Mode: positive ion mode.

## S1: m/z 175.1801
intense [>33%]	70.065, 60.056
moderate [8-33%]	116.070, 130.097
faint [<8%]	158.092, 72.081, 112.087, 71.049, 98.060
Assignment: No annotation. The spectrum may be mixed. Retention 781 s. Collision energy 50.

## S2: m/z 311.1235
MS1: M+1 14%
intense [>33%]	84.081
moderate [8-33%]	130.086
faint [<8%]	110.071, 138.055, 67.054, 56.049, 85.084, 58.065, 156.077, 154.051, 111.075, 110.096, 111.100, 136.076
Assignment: Tentative formulas, best first: C14H19N2O6+, score 0.87. The first would be C14H18N2O6 as [M+H]+. Assuming C14H19N2O6+: main product ions: 130.086 C6H12NO2+, 84.081 C5H10N+. Retention 774 s. Collision energy 50.

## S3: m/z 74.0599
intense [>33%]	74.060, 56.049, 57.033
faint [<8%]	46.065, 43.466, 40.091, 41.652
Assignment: C3H8NO+; most likely C3H7NO as [M+H]+. No structure assigned. Retention 777 s. Collision energy 50.
Assigned peaks: 46.065: C2H8N+ | 56.049: C3H6N+ | 57.033: C3H5O+ | 74.060: precursor
Candidates for C3H7NO [M+H]+, with the chance of each: Aminoacetone, CC(=O)CN: 0.39 | Propanamide, CCC(N)=O: 0.09 | 2-aminoprop-2-en-1-ol, C=C(N)CO: 0.03 | none of these: 0.49

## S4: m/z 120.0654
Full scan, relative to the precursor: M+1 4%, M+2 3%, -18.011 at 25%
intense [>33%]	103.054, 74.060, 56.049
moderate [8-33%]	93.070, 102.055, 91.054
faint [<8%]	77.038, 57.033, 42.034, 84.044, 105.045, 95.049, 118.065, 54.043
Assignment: The ion is C4H10NO3+. Class: Carboxylic acids and derivatives. Retention 775 s. Collision energy 50.
Assigned peaks: 42.034: C2H4N+ | 56.049: C3H6N+ | 57.033: C3H5O+ | 74.060: C3H8NO+ | 84.044: C4H6NO+ | 102.055: C4H8NO2+

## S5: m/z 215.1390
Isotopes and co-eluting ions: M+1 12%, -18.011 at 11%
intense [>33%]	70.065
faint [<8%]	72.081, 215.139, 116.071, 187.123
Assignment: Likely H-Pro-Val-OH, CC(C)C(NC(=O)C1CCCN1)C(=O)O or a close isomer (C10H18N2O3, [M+H]+). Class: Carboxylic acids and derivatives. Retention 773 s. Collision energy 50.
Assigned peaks: 70.065: C4H8N+ | 215.139: precursor
Candidates for C10H18N2O3 [M+H]+, with the chance of each: H-Pro-Val-OH, CC(C)C(NC(=O)C1CCCN1)C(=O)O: 0.78 | none of these: 0.22

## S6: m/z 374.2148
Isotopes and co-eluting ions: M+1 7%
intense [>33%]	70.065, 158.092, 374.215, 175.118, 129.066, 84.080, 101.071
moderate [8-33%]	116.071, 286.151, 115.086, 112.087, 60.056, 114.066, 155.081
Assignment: C14H28N7O5+; most likely C14H27N7O5 as [M+H]+. No structure assigned. Class: Polypeptides. Retention 773 s. Collision energy 50.
Assigned peaks: 70.065: C4H8N+ | 84.080: C5H10N+ | 101.071: C4H9N2O+ | 112.087: C5H10N3+ | 114.066: C4H8N3O+ | 115.086: C5H11N2O+ | 116.071: C5H10NO2+ | 129.066: C5H9N2O2+ | 155.081: C7H11N2O2+ | 158.092: C6H12N3O2+ | 175.118: C6H15N4O2+ | 286.151: C11H20N5O4+ | 374.215: precursor

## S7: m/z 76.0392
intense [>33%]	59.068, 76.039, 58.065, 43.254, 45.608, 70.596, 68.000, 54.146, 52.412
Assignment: Best ion formula, uncertain: C2H6NO2+. Much of the strong signal is not assigned to this ion. Retention 773 s. Collision energy 50.

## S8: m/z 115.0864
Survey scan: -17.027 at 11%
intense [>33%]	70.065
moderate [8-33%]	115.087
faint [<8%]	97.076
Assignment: The ion is C5H11N2O+. Class: Carboxylic acids and derivatives. Retention 781 s. Collision energy 50.
Assigned peaks: 70.065: C4H8N+ | 115.087: precursor
Candidates, with the chance of each: 3-aminopiperidin-2-one, NC1CCCNC1=O as [M+H]+: 0.27 | Ornithine, NCCCC(N)C(=O)O as [M+H-H2O]+: 0.27 | prolinamide, NC(=O)C1CCCN1 as [M+H]+: 0.07 | none of these: 0.39

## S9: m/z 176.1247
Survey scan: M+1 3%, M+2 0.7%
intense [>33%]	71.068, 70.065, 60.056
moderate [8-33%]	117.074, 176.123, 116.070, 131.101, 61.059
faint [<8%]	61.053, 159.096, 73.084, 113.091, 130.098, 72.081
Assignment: Small ions: 116.070 C5H10NO2+. Retention 780 s. Collision energy 50.

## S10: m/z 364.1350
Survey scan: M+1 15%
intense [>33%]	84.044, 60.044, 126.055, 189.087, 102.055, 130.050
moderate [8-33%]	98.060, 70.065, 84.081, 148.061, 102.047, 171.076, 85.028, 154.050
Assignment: Tentatively Ser-Glu-Glu, NC(CO)C(=O)NC(CCC(=O)O)C(=O)NC(CCC(=O)O)C(=O)O or a related isomer (C13H21N3O9, [M+H]+). Retention 778 s. Collision energy 50.
Assigned peaks: 60.044: C2H6NO+ | 70.065: C4H8N+ | 84.044: C4H6NO+ | 84.081: C5H10N+ | 85.028: C4H5O2+ | 98.060: C5H8NO+ | 102.047: C8H6+• | 102.055: C4H8NO2+ | 126.055: C6H8NO2+ | 130.050: C5H8NO3+ | 148.061: C5H10NO4+ | 154.050: C7H8NO3+ | 171.076: C7H11N2O3+ | 189.087: C7H13N2O4+
Candidates for C13H21N3O9 [M+H]+, with the chance of each: Ser-Glu-Glu, NC(CO)C(=O)NC(CCC(=O)O)C(=O)NC(CCC(=O)O)C(=O)O: 0.63 | none of these: 0.37

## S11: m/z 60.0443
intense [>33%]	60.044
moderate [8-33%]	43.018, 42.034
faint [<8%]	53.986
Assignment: The ion is C2H6NO+. Possibly formed in the source. Retention 773 s. Collision energy 50.
Assigned peaks: 42.034: C2H4N+ | 43.018: C2H3O+ | 60.044: precursor

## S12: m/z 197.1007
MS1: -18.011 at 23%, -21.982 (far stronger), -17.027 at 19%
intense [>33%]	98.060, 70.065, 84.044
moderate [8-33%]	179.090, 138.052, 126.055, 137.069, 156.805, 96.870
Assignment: Tentatively Arginine, NC(N)=NCCCC(N)C(=O)O (C6H14N4O2, [M+Na]+). Class: Carboxylic acids and derivatives. Retention 780 s. Collision energy 50.
Assigned peaks: 70.065: C4H8N+ | 84.044: C4H6NO+ | 98.060: C5H8NO+ | 137.069: C5H10N2NaO+ | 138.052: C5H9NNaO2+ | 179.090: C6H12N4NaO+
Candidates for C6H14N4O2 [M+Na]+, with the chance of each: Arginine, NC(N)=NCCCC(N)C(=O)O: 0.55 | none of these: 0.45

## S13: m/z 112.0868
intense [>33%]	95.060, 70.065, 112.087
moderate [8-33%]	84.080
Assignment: C5H10N3+; most likely C5H9N3 as [M+H]+. No structure assigned. Retention 781 s. Collision energy 50.
Assigned peaks: 70.065: C4H8N+ | 95.060: C5H7N2+ | 112.087: precursor

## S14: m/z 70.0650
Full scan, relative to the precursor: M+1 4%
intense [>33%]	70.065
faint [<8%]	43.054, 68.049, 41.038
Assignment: The ion is C4H8N+. Retention 778 s. Collision energy 50.
Assigned peaks: 41.038: C3H5+ | 43.054: C3H7+ | 70.065: precursor

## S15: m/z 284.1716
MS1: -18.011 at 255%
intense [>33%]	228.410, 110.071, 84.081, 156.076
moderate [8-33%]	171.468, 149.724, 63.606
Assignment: The ion is C12H22N5O3+. Class: Carboxylic acids and derivatives. Retention 779 s. Collision energy 50.
Assigned peaks: 84.081: C5H10N+ | 110.071: C5H8N3+ | 156.076: C6H10N3O2+

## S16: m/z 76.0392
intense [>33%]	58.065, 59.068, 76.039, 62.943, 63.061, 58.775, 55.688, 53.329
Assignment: Best ion formula, uncertain: C2H6NO2+. Much of the strong signal is not assigned to this ion. Retention 779 s. Collision energy 50.

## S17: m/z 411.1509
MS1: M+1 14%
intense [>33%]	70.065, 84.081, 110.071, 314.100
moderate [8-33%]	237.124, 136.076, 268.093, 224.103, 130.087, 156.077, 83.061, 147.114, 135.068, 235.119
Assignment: Tentative formulas, best first: C17H23N4O8+, score 0.69. The first would be C17H22N4O8 as [M+H]+. Assuming C17H23N4O8+: fragments: 268.093 C11H14N3O5+, 237.124 C12H17N2O3+, 235.119 C11H15N4O2+, 224.103 C10H14N3O3+, 156.077 C6H10N3O2+, 147.114 C6H15N2O2+, 136.076 C8H10NO+, 130.087 C6H12NO2+, 110.071 C5H8N3+, 84.081 C5H10N+, 83.061 C4H7N2+, 70.065 C4H8N+. Neutral losses: C6H8O6 to 235.119. Retention 773 s. Collision energy 50.

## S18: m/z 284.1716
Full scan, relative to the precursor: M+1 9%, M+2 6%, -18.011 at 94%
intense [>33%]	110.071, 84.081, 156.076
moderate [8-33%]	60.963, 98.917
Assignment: Likely lysylhistidine, NCCCCC(N)C(=O)NC(Cc1cnc[nH]1)C(=O)O or a close isomer (C12H21N5O3, [M+H]+). Class: Carboxylic acids and derivatives. Retention 774 s. Collision energy 50.
Assigned peaks: 84.081: C5H10N+ | 110.071: C5H8N3+ | 156.076: C6H10N3O2+
Candidates for C12H21N5O3 [M+H]+, with the chance of each: lysylhistidine, NCCCCC(N)C(=O)NC(Cc1cnc[nH]1)C(=O)O: 0.71 | none of these: 0.29

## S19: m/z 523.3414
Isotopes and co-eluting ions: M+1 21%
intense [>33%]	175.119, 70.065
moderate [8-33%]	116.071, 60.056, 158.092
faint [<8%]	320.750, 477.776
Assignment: Tentative formulas, best first: C27H48N4O4P+, score 0.25. Small ions: 158.092 C6H12N3O2+, 116.071 C5H10NO2+, 70.065 C4H8N+. Possible markers: 70.065 (proline immonium). Retention 779 s. Collision energy 50.

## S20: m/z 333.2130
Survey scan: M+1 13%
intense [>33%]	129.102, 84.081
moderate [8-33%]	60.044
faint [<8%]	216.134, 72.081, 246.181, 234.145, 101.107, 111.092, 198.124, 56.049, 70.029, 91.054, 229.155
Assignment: Tentatively Ser-Lys-Val, CC(C)C(NC(=O)C(CCCCN)NC(=O)C(N)CO)C(=O)O or a related isomer (C14H28N4O5, [M+H]+). Retention 780 s. Collision energy 50.
Assigned peaks: 60.044: C2H6NO+ | 84.081: C5H10N+ | 129.102: C6H13N2O+
Candidates for C14H28N4O5 [M+H]+, with the chance of each: Ser-Lys-Val, CC(C)C(NC(=O)C(CCCCN)NC(=O)C(N)CO)C(=O)O: 0.57 | none of these: 0.43

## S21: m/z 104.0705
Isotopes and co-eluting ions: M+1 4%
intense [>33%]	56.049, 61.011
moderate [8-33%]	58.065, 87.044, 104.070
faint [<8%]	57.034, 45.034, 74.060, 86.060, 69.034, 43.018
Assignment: C4H10NO2+; most likely C4H9NO2 as [M+H]+. No structure assigned. Retention 774 s. Collision energy 50.
Assigned peaks: 45.034: C2H5O+ | 56.049: C3H6N+ | 57.034: C3H5O+ | 58.065: C3H8N+ | 74.060: C3H8NO+ | 86.060: C4H8NO+ | 87.044: C4H7O2+ | 104.070: precursor
Candidates for C4H9NO2 [M+H]+, with the chance of each: (3-aminooxetan-3-yl)methanol, NC1(CO)COC1: 0.11 | none of these: 0.89

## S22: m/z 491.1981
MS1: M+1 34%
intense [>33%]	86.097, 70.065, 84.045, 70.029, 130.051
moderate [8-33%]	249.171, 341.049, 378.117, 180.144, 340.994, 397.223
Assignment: C19H31N4O11+; most likely C19H30N4O11 as [M+H]+. No structure assigned. Class: Polypeptides. This scan alone may not settle the call. Retention 777 s. Collision energy 50.
Assigned peaks: 70.029: C3H4NO+ | 70.065: C4H8N+ | 84.045: C4H6NO+ | 86.097: C5H12N+ | 130.051: C5H8NO3+ | 249.171: C13H21N4O+ | 378.117: C16H18N4O7+•
Candidates for C19H30N4O11 [M+H]+, with the chance of each: CC(C)CC(N)C(=O)NC(CC(=O)O)C(=O)NC(CC(=O)O)C(=O)NC(CCC(=O)O)C(=O)O (in silico): 0.12 | Asp-Leu-Glu-Asp, CC(C)CC(NC(=O)C(N)CC(=O)O)C(=O)NC(CCC(=O)O)C(=O)NC(CC(=O)O)C(=O)O: 0.04 | none of these: 0.84

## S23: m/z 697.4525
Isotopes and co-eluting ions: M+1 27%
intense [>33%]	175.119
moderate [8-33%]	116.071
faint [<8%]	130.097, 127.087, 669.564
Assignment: Tentative formulas, best first: C39H61N4O7+, score 0.18. Small ions: 130.097 C5H12N3O+, 127.087 C6H11N2O+, 116.071 C5H10NO2+. Retention 780 s. Collision energy 50.

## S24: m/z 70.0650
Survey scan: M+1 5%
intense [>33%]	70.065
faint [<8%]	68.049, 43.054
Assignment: The ion is C4H8N+. Possibly formed in the source. Retention 773 s. Collision energy 50.

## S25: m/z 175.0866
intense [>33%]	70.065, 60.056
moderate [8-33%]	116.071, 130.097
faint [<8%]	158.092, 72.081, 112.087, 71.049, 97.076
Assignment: No annotation. The spectrum may be mixed. Retention 780 s. Collision energy 50.

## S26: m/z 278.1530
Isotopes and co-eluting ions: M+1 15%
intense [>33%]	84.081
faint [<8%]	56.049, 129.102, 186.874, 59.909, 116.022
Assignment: Tentatively Lys-Met, CSCCC(NC(=O)C(N)CCCCN)C(=O)O or a related isomer (C11H23N3O3S, [M+H]+). Class: Carboxylic acids and derivatives. Retention 777 s. Collision energy 50.
Assigned peaks: 56.049: C3H6N+ | 84.081: C5H10N+
Candidates for C11H23N3O3S [M+H]+, with the chance of each: Lys-Met, CSCCC(NC(=O)C(N)CCCCN)C(=O)O: 0.33 | methionyllysine, CSCCC(N)C(=O)NC(CCCCN)C(=O)O: 0.05 | none of these: 0.62

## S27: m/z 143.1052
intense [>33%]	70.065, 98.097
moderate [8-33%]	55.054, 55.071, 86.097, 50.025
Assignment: Small ions: 98.097 C6H12N+, 86.097 C5H12N+, 70.065 C4H8N+, 55.054 C4H7+. Possible markers: 86.097 (leucine or isoleucine immonium), 70.065 (proline immonium). Retention 778 s. Collision energy 50.

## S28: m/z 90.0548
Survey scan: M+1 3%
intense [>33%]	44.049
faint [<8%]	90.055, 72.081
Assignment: Tentatively Alanine, CC(N)C(=O)O (C3H7NO2, [M+H]+). Class: Carboxylic acids and derivatives. Retention 777 s. Collision energy 50.
Assigned peaks: 44.049: C2H6N+ | 90.055: precursor
Candidates for C3H7NO2 [M+H]+, with the chance of each: Alanine, CC(N)C(=O)O: 0.51 | Sarcosine, CNCC(=O)O: 0.13 | none of these: 0.36

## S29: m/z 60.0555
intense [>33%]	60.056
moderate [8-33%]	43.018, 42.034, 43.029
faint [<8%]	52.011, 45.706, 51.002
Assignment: The ion is CH6N3+. Retention 780 s. Collision energy 50.

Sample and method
Organism: Escherichia coli
MS platform: Thermo Orbitrap Exploris 240
Run details: strain: clinical isolate; dose: 4x MIC; time: 0 h; material: culture supernatant
Data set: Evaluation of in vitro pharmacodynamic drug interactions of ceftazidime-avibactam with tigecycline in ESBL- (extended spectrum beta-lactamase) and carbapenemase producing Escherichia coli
